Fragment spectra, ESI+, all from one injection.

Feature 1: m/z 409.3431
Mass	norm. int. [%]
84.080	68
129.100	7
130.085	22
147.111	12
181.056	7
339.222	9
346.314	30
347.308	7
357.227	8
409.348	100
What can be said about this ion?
Small ions: 130.085 C6H12NO2+, 84.080 C5H10N+. Formula: undetermined. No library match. Retention 266 s.

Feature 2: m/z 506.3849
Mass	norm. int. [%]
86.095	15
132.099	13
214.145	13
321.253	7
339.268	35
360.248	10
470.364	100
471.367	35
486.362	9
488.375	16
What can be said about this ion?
Ion C30H52NO5+, likely [M+H]+ of C30H51NO5; structure open. Retention 269 s.

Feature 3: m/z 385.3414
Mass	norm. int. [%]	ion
84.079	96	C5H10N+
95.084	9	C7H11+
130.087	13
147.108	20
199.084	10
210.158	10
267.114	8
322.299	16
375.749	8
385.341	100	precursor
Best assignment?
Tentatively Lys-C16:0, CCCCCCCCCCCCCCCC(=O)NC(CCCCN)C(=O)O or a related isomer (C22H44N2O3, [M+H]+). A better scan would help confirm this. Estimated probability 0.54. Retention 279 s.
Ranked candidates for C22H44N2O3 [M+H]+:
  Lys-C16:0, CCCCCCCCCCCCCCCC(=O)NC(CCCCN)C(=O)O: 0.20
  2-amino-6-(hexadecanoylamino)hexanoic acid, CCCCCCCCCCCCCCCC(=O)NCCCCC(N)C(=O)O: 0.07
  other: 0.73

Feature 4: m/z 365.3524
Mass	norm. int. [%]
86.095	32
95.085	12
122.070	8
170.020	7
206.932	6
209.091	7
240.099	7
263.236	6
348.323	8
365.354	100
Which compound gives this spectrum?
Mass differences fit NH3 to 348.323. Small ions: 95.085 C7H11+. Formula: undetermined. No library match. Retention 276 s.

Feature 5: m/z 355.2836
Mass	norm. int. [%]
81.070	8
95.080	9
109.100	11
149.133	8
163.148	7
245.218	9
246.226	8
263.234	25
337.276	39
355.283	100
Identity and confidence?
The ion is C21H39O4+. Retention 270 s.

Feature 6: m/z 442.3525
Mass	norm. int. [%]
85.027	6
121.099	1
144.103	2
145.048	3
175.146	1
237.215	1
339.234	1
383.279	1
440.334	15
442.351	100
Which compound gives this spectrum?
The ion is C25H48NO5+. A better scan would help confirm this. Retention 279 s.

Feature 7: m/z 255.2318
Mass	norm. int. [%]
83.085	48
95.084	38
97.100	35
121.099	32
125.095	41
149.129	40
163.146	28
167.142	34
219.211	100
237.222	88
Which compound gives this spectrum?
The ion is C16H31O2+. A better scan would help confirm this. Retention 281 s.

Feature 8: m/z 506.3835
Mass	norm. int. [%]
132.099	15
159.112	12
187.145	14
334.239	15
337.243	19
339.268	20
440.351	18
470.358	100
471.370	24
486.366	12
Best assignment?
Ion formula probably C30H52NO5+. Retention 270 s.

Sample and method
Organism: Homo sapiens
Mass spectrometer: maXis
Study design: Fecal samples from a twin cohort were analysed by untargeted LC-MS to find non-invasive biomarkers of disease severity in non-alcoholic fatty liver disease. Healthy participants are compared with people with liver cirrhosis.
This injection: clinical group: liver cirrhosis; method: reverse phase C18, ESI positive, maXis II; extract: methanol-water (1:1); material: feces
Data set: twin study
Accession: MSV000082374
